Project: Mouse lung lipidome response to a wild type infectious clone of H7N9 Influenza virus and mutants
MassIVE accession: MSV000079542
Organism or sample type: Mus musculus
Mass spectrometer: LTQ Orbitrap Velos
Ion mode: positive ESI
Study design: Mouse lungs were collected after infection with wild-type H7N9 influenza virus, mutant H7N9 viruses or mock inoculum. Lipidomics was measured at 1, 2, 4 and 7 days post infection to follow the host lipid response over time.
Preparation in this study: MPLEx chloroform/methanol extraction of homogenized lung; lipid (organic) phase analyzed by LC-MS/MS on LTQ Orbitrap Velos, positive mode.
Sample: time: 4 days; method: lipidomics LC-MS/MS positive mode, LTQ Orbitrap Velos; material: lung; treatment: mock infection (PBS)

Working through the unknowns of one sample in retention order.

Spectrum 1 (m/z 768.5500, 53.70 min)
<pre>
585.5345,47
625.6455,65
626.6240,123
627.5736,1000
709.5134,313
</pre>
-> Best ion formula, uncertain: C41H80NNaO8P+. Class: Glycerophospholipids. This scan alone may not settle the call.
Assigned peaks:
709.5134 = C39H75NaO7P+ (loss of C2H5NO)
585.5345 = C36H74O3P+

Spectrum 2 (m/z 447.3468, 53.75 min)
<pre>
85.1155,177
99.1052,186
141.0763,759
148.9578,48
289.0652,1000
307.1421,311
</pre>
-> Best ion formula, uncertain: C28H47O4+. This scan alone may not settle the call. Much of the strong signal is not assigned to this ion.

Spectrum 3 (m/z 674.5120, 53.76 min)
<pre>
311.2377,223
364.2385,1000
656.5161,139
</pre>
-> Probably PE 32:0, C37H74NO8P, as [M+H-H2O]+. This scan alone may not settle the call.
Assigned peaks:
311.2377 = C22H31O+

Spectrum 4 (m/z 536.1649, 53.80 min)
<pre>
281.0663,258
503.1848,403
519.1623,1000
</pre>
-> Likely siloxane background ion. This scan alone may not settle the call.

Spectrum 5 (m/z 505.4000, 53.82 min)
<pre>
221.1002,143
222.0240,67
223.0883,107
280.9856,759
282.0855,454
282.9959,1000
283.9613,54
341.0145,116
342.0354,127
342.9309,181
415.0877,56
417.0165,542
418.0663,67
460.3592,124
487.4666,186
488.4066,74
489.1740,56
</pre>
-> Likely siloxane background ion. This scan alone may not settle the call.

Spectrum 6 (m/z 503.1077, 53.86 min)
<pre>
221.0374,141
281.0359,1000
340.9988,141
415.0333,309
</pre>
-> Likely siloxane background ion. This scan alone may not settle the call.

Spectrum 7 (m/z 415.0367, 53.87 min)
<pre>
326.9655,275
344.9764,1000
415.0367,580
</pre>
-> Likely inorganic or metal-containing ion.

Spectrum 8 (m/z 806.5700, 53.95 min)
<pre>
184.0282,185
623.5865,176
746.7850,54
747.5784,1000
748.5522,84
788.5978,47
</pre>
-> Best ion formula, uncertain: C46H81NO8P+. This scan alone may not settle the call.

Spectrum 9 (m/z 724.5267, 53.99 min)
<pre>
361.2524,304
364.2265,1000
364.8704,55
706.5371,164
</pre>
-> Best ion formula, uncertain: C41H75NO7P+. This scan alone may not settle the call.
Assigned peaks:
361.2524 = C26H33O+

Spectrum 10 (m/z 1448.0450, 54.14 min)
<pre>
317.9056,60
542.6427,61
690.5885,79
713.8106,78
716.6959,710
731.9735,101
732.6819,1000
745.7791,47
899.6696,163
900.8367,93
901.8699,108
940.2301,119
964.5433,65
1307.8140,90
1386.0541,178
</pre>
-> Best ion formula, uncertain: C82H149N2O14P2+. Another ion of the same compound would help confirm this. Much of the strong signal is not assigned to this ion.

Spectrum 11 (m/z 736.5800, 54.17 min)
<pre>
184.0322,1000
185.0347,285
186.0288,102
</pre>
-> A weak lead: PC O-32:0;O, C40H82NO8P, [M+H]+. This scan alone may not settle the call.

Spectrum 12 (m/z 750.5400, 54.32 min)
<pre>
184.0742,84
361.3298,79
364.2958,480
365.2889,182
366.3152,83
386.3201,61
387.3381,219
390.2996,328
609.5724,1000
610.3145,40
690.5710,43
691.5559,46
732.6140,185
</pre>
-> Best ion formula, uncertain: C43H77NO7P+. This scan alone may not settle the call.

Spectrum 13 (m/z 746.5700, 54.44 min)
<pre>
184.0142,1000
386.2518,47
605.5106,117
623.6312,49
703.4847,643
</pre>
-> Best ion formula, uncertain: C41H81NO8P+. This scan alone may not settle the call.

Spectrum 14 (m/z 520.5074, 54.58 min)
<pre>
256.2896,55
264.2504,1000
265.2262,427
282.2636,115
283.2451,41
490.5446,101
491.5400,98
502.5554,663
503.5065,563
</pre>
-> The ion is C34H66NO2+. This scan alone may not settle the call. Much of the strong signal is not assigned to this ion.

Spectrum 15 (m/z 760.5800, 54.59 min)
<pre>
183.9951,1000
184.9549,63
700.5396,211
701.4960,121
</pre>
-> A weak lead: PC 34:1, C42H82NO8P, [M+H]+. Another ion of the same compound would help confirm this.

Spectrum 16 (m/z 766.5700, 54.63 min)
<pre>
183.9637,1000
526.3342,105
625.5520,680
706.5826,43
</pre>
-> Best ion formula, uncertain: C44H81NO7P+. Class: Glycerophospholipids. This scan alone may not settle the call.
Assigned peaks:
183.9637 = C2H3NO7P+

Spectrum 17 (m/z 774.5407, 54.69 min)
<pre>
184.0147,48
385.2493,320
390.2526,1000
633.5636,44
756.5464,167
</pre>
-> The ion is C45H77NO7P+. Class: Glycerophospholipids. This scan alone may not settle the call.
Assigned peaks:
633.5636 = C44H73O2+
385.2493 = C21H38O4P+

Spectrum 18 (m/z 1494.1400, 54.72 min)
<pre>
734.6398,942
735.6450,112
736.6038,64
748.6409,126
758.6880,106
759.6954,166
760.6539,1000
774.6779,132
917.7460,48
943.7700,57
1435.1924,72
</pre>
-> Best ion formula, uncertain: C80H164N2NaO16P2+. Another ion of the same compound would help confirm this. Much of the strong signal is not assigned to this ion.

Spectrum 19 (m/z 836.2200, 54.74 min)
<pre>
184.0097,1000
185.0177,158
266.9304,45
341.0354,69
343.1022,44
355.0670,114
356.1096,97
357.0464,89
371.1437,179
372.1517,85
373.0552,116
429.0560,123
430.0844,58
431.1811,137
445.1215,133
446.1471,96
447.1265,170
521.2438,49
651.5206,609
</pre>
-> Likely siloxane background ion. This scan alone may not settle the call.

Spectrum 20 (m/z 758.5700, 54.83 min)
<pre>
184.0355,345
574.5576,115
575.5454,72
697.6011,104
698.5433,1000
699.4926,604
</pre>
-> Best ion formula, uncertain: C42H81NO8P+. This scan alone may not settle the call.

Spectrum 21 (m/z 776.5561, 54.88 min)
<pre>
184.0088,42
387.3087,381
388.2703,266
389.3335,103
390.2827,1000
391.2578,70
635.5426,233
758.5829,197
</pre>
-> Best ion formula, uncertain: C45H79NO7P+. This scan alone may not settle the call.

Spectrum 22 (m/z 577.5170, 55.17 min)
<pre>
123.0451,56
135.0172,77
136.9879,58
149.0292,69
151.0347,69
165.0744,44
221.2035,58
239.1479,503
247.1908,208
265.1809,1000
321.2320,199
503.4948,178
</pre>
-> C37H69O4+; most likely C37H70O5 as [M+H-H2O]+. No structure assigned. Class: Glycerolipids. This scan alone may not settle the call.
Assigned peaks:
265.1809 = C16H25O3+
247.1908 = C13H27O4+
123.0451 = C7H7O2+
